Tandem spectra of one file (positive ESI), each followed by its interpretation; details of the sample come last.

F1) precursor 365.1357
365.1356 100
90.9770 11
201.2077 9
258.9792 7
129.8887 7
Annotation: The ion is C20H22NaO5+. This ion alone may not settle the call. Observed at 94 s.

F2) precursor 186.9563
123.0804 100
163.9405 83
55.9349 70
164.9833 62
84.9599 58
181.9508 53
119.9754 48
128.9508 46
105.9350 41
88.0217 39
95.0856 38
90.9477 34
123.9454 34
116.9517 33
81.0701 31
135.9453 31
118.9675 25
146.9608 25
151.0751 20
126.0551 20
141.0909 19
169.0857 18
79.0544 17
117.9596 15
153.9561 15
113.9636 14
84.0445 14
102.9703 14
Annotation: Likely inorganic or metal-containing ion. Estimated probability 0.80. Observed at 93 s.

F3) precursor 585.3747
102.0914 100 C5H12NO+
202.1072 34 C9H16NO4+
585.3710 24 C30H53N2O9+ precursor
123.1170 18 C9H15+
84.0809 17 C5H10N+
284.1853 6 C15H26NO4+
184.1706 4
447.4125 4
172.8102 4
110.0979 3
153.1929 3
105.0567 3
55.0215 3
79.0366 3
Annotation: Tentative composition C30H53N2O9+. Estimated probability 0.69. Observed at 103 s.
Possible structures for C30H52N2O9 [M+H]+ (probability): 0.10 CC1(C)CC(OC(=O)CCC(=O)OC2CC(C)(C)N(CCOC(=O)CCC(=O)O)C(C)(C)C2)CC(C)(C)N1CCO (in silico) | 0.90 other

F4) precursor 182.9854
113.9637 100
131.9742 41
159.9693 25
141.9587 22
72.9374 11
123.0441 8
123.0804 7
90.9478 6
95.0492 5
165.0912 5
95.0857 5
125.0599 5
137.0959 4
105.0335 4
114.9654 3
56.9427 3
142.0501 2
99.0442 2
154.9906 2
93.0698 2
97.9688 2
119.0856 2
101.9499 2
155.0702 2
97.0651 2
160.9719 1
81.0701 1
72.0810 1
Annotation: Likely inorganic or metal-containing ion. Estimated probability 0.80. Observed at 102 s.

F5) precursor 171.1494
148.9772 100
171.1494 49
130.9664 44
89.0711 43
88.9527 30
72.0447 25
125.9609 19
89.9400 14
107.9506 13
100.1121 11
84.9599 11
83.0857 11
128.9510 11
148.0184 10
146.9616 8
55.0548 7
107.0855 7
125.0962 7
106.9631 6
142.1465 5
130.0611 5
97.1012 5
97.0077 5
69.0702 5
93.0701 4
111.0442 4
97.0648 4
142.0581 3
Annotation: Tentative composition C9H19N2O+. Some main peaks are unassigned, so the spectrum may be mixed. Observed at 90 s.

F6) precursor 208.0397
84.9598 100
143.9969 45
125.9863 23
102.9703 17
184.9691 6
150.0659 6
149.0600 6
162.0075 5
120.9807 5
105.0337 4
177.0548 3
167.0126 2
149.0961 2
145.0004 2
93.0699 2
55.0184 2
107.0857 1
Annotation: Reads as calcium adduct ion (CaC7H10N3O2+). Estimated probability 0.80. Observed at 95 s.

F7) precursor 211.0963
149.0598 100 C9H9O2+ loss of C2H6O2
105.0336 57 C7H5O+ loss of C4H10O3
150.0633 12
168.0771 7
106.0369 5
152.0067 4
95.0491 3
211.0947 3 C11H15O4+ precursor
99.0441 2
88.9528 2
193.1350 2
135.1171 1
84.9599 1
109.1014 1
57.0339 1
87.0442 1
97.9914 1
105.0696 1
123.0438 1
56.9652 1
89.0600 1
Annotation: [M+H]+ of C11H14O4; best candidate, uncertain: 2-(2-Hydroxyethoxy)ethyl benzoate, O=C(OCCOCCO)c1ccccc1. Class: Benzene and substituted derivatives. Estimated probability 0.62. Observed at 95 s.
Possible structures for C11H14O4 [M+H]+ (probability): 0.62 2-(2-Hydroxyethoxy)ethyl benzoate, O=C(OCCOCCO)c1ccccc1 | 0.38 other

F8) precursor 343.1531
163.0754 100 C10H11O2+ loss of C10H12O3
105.0336 63 C7H5O+
144.1019 34
89.0598 26
87.0441 15 C4H7O2+
133.0860 14
123.1166 12 C9H15+
327.2018 11
164.0788 10
106.0371 3
102.0917 3
177.1114 2
81.0701 2
119.9285 2
284.8395 2
149.8221 2
221.1380 2
107.0770 2
221.0817 2
100.0760 2
Annotation: [M+H]+ of C20H22O5; best candidate, uncertain: Di(propylene glycol) dibenzoate, CC(COCC(C)OC(=O)c1ccccc1)OC(=O)c1ccccc1. Estimated probability 0.56. Observed at 91 s.
Possible structures for C20H22O5 [M+H]+ (probability): 0.56 Di(propylene glycol) dibenzoate, CC(COCC(C)OC(=O)c1ccccc1)OC(=O)c1ccccc1 | 0.15 2-(2-benzoyloxypropoxy)propyl benzoate, CC(COC(=O)c1ccccc1)OCC(C)OC(=O)c1ccccc1 | 0.05 3-(3-benzoyloxypropoxy)propyl benzoate, O=C(OCCCOCCCOC(=O)c1ccccc1)c1ccccc1 | 0.24 other

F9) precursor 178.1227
178.1227 100 C11H16NO+ precursor
119.0492 44 C8H7O+ from *CC(=O)c1ccccc1
58.0656 20 C3H8N+ dimethyliminium
91.0543 11 C7H7+ loss of C4H9NO
105.0335 8 C7H5O+ benzoyl
128.9507 7
146.9613 5
73.0287 4
120.0525 4
155.9748 3
135.9460 3
149.0123 2
147.0440 2
55.9349 2
118.0861 2
149.0231 2
88.9684 1
153.9559 1
59.0734 1
88.0215 1
161.0959 1
161.0598 1
158.9614 1
125.9611 1
107.9504 1
59.0497 1
55.0183 1
119.0853 1
Annotation: [M]+ of C11H16NO, probably trimethyl(phenacyl)azanium, C[N+](C)(C)CC(=O)c1ccccc1. Estimated probability 0.77. Observed at 109 s.
Possible structures for C11H16NO [M]+ (probability): 0.77 trimethyl(phenacyl)azanium, C[N+](C)(C)CC(=O)c1ccccc1 | 0.23 other

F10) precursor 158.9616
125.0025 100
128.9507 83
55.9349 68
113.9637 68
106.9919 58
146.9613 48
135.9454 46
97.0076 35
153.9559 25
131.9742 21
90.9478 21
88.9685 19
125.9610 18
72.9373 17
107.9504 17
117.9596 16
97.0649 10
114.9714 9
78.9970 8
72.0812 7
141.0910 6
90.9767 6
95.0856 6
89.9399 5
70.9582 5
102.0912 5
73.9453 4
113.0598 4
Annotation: Likely inorganic or metal-containing ion. Estimated probability 0.80. Observed at 110 s.

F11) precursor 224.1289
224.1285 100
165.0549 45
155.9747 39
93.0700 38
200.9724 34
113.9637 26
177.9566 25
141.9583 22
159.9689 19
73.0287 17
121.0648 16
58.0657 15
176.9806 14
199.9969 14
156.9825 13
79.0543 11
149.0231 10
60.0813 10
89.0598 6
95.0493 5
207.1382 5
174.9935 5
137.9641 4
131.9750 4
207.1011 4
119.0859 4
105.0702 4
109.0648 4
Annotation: Tentative composition C12H18NO3+. A better scan would help confirm this. Observed at 92 s.

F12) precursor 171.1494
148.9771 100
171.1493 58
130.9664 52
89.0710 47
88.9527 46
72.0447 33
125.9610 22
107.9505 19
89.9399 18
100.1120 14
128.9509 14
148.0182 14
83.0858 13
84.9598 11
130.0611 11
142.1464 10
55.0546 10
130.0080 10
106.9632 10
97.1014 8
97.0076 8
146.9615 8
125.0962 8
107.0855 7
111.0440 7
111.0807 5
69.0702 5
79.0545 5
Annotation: Ion C9H19N2O+, likely [M+H]+ of C9H18N2O; structure open. Some main peaks are unassigned, so the spectrum may be mixed. Observed at 100 s.

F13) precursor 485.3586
102.0914 100 C5H12NO+
485.3610 59 C26H49N2O6+ precursor
302.1959 9 C15H28NO5+ loss of C11H21NO
299.2594 7 C18H35O3+ loss of C8H14N2O3
183.0813 6 C13H11O+
305.8831 6
159.1313 6
184.1692 5 C11H22NO+
90.9771 5
351.8625 5
68.0279 4
Annotation: [M+H]+ of C26H48N2O6; best candidate, uncertain: CC1(C)CC(OC(=O)CCC(=O)OC2CC(C)(C)N(CCO)C(C)(C)C2)CC(C)(C)N1CCO. Estimated probability 0.69. Observed at 99 s.
Possible structures for C26H48N2O6 [M+H]+ (probability): 0.69 CC1(C)CC(OC(=O)CCC(=O)OC2CC(C)(C)N(CCO)C(C)(C)C2)CC(C)(C)N1CCO | 0.04 CCON1C(C)(C)CC(OC(=O)CCC(=O)OC2CC(C)(C)N(OCC)C(C)(C)C2)CC1(C)C | 0.27 other

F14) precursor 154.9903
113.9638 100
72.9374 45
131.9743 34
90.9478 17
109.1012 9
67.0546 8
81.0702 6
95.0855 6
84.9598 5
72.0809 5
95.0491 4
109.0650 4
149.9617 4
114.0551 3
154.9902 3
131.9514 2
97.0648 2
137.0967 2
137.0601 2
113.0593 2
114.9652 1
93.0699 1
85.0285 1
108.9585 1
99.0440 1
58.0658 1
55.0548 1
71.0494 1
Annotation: Likely inorganic or metal-containing ion. Estimated probability 0.80. Observed at 103 s.

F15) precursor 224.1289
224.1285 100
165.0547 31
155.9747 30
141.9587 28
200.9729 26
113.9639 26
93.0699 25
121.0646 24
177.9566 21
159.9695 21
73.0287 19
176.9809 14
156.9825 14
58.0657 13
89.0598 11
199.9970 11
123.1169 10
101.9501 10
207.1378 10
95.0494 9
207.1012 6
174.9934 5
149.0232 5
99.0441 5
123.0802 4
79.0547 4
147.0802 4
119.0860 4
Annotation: Tentative composition C12H18NO3+. Observed at 103 s.

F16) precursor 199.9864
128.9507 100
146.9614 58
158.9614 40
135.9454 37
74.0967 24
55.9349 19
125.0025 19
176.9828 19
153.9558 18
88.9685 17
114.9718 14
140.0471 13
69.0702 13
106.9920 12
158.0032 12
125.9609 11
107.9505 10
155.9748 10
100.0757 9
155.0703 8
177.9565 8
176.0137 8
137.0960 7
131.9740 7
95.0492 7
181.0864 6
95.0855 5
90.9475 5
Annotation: Likely inorganic or metal-containing ion. Estimated probability 0.80. Observed at 88 s.

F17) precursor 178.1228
178.1228 100 C11H16NO+ precursor
119.0493 44 C8H7O+ from *CC(=O)c1ccccc1
58.0656 19 C3H8N+ dimethyliminium
91.0543 10 C7H7+ loss of C4H9NO
128.9509 9
105.0336 8 C7H5O+ benzoyl
146.9614 6
73.0288 4
120.0525 4
135.9454 4
153.9559 3
149.0120 2
155.9746 2
55.9350 2
147.0441 2
88.9685 2
59.0735 2
158.9614 2
125.9610 2
88.0216 1
118.0860 1
131.0016 1
161.0597 1
133.1012 1
149.0231 1
105.0703 1
172.9526 1
55.0183 1
Annotation: [M]+ of C11H16NO, probably trimethyl(phenacyl)azanium, C[N+](C)(C)CC(=O)c1ccccc1. Estimated probability 0.77. Observed at 88 s.
Possible structures for C11H16NO [M]+ (probability): 0.77 trimethyl(phenacyl)azanium, C[N+](C)(C)CC(=O)c1ccccc1 | 0.23 other

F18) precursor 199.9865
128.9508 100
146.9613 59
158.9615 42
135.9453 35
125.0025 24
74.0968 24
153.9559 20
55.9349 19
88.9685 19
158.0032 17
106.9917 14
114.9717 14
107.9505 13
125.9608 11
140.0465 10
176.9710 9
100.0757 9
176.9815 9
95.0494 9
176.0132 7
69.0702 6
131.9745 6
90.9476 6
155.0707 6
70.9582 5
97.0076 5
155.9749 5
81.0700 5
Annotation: Likely inorganic or metal-containing ion. Estimated probability 0.80. Observed at 114 s.

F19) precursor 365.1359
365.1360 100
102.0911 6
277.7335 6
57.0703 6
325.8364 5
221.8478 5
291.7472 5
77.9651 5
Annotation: Tentative composition C20H22NaO5+. This ion alone may not settle the call. Observed at 105 s.

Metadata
Acquired on: Q Exactive
Method: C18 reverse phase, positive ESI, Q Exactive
Run type: blank
Tags: SEED, untargeted metabolomics, fecal
